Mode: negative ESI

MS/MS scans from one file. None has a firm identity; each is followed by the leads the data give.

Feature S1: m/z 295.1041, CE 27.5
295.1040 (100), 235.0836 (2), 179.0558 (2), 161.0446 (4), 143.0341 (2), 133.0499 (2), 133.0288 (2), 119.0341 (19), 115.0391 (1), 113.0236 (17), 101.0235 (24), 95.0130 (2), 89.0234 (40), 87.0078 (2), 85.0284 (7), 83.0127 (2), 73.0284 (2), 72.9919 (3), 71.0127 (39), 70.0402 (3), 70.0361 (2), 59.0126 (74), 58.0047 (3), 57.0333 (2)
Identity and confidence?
Tentative formulas, best first: C12H15N4O5- (91% of fragment height).

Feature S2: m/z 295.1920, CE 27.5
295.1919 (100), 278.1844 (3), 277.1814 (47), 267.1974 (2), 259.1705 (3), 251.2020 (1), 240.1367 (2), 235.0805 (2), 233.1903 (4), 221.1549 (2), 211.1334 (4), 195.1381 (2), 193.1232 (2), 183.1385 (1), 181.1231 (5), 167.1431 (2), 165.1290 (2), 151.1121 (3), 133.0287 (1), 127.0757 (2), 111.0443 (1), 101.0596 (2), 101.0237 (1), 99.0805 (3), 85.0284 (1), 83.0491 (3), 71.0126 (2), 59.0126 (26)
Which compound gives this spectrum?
Main product ions: 277.1814 C17H25O3-, 233.1903 C16H25O-, 181.1231 C11H17O2-. Ion C17H27O4-, likely [M-H]- of C17H28O4; structure open. Estimated probability 0.86.

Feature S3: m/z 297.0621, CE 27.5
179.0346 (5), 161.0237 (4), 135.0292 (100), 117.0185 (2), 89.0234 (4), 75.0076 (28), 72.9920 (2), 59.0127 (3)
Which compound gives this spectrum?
Tentative formulas, best first: C14H9N4O4- (91% of fragment height).

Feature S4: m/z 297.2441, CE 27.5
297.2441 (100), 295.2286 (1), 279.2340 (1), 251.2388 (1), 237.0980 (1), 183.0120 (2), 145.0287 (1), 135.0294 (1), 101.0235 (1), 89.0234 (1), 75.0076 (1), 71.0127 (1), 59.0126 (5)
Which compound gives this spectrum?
Composition C18H33O3-; not identified further.

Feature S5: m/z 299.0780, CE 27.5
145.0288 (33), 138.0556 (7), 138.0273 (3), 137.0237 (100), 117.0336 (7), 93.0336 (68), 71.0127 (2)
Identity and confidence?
Tentative formulas, best first: C14H11N4O4- (92% of fragment height). If right, neutral C14H12N4O4, [M-H]-.

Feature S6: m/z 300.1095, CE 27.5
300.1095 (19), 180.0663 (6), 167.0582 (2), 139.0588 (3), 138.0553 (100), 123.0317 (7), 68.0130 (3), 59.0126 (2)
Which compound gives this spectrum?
Not annotated.

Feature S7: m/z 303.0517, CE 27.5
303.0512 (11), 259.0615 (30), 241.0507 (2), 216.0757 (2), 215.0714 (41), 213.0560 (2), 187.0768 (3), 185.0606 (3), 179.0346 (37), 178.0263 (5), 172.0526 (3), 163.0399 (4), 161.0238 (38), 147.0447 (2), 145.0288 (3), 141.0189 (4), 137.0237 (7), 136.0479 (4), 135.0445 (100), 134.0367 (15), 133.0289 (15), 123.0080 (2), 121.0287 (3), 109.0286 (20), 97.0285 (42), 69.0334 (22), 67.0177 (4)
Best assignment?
Ion formula probably C15H11O7-. Estimated probability 0.57.

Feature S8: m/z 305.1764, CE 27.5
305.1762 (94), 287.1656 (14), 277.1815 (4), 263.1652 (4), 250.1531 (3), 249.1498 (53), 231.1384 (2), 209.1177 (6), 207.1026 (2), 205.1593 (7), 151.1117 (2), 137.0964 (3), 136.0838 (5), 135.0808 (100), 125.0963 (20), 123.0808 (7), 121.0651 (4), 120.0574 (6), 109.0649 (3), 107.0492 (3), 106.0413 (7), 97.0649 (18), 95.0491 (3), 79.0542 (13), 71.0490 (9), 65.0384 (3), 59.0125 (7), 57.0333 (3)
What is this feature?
Losses from the precursor: H2O to 287.1656. By mass alone: 106.0413 C5H4N3-.
